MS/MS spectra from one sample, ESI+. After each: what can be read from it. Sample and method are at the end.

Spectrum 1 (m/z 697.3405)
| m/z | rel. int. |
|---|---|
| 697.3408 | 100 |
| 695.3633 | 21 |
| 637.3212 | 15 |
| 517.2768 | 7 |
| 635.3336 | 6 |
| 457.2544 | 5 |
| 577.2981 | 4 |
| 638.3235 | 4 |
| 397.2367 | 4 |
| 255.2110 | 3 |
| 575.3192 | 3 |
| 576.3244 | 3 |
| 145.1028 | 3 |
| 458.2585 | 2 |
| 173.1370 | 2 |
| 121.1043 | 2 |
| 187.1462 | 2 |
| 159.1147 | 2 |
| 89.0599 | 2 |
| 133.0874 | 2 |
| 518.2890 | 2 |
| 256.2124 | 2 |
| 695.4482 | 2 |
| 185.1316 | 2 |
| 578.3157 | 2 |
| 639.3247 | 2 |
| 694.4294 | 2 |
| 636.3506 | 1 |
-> Best ion formula, uncertain: C33H54NaO14+. A better scan would help confirm this. Elutes at 367 s.

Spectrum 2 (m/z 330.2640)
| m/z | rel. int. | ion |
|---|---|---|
| 312.2534 | 100 | C18H34NO3+ (loss of H2O) |
| 76.0390 | 54 | C2H6NO2+ |
| 330.2646 | 51 | C18H36NO4+ precursor |
| 313.2580 | 12 |  |
| 95.0860 | 11 | C7H11+ |
| 104.0524 | 11 |  |
| 109.1006 | 11 | C8H13+ |
| 150.0580 | 10 |  |
| 328.2578 | 10 |  |
| 237.2164 | 9 |  |
| 83.0866 | 8 |  |
| 123.1187 | 8 |  |
| 111.1146 | 7 |  |
| 313.2195 | 7 |  |
| 284.2195 | 6 |  |
| 77.0330 | 6 |  |
| 220.2151 | 6 |  |
| 98.0561 | 5 |  |
| 271.2206 | 5 |  |
| 307.6676 | 5 |  |
| 111.0775 | 5 |  |
| 112.0850 | 5 |  |
| 133.1018 | 5 | C10H13+ |
| 299.7373 | 5 |  |
| 286.2277 | 5 |  |
| 267.2149 | 4 |  |
| 195.1740 | 4 | C13H23O+ |
| 85.0993 | 4 |  |
-> Tentatively 3-hydroxyhexadecanoyl glycine, CCCCCCCCCCCCCC(O)CC(=O)NCC(=O)O or a related isomer (C18H35NO4, [M+H]+). Elutes at 365 s.
Candidates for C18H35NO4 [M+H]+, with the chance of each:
  3-hydroxyhexadecanoyl glycine, CCCCCCCCCCCCCC(O)CC(=O)NCC(=O)O, p=0.23
  not listed, p=0.77

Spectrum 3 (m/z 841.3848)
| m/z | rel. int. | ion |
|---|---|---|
| 841.3817 | 100 | C41H54N8NaO10+ precursor |
| 839.4331 | 41 |  |
| 781.3699 | 25 |  |
| 279.2097 | 18 | C21H27+ |
| 782.3752 | 13 | C41H50N8O8+• |
| 133.0852 | 12 |  |
| 759.5456 | 11 |  |
| 339.2369 | 10 |  |
| 721.3405 | 9 |  |
| 661.3395 | 8 |  |
| 838.4877 | 6 |  |
| 167.0900 | 6 |  |
| 223.1521 | 6 | C9H20N4NaO+ |
| 421.2330 | 5 |  |
| 363.2675 | 5 | C26H35O+ |
| 601.3053 | 5 |  |
| 838.3882 | 5 |  |
| 481.2585 | 5 |  |
| 722.3401 | 4 |  |
| 197.1387 | 4 | C9H17N4O+ |
| 119.0822 | 4 |  |
| 837.5093 | 4 |  |
| 719.4899 | 4 |  |
| 191.0671 | 4 |  |
| 521.6745 | 4 |  |
| 131.0803 | 4 | C5H11N2O2+ |
| 159.1200 | 4 |  |
| 184.1203 | 4 |  |
-> Best ion formula, uncertain: C41H54N8NaO10+. A better scan would help confirm this. Elutes at 365 s.

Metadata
Organism: Homo sapiens
MS platform: maXis
Study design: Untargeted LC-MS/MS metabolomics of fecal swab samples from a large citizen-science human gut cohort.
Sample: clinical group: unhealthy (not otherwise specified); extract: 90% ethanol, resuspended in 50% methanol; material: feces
Project: AmericanGut3K dataset
MassIVE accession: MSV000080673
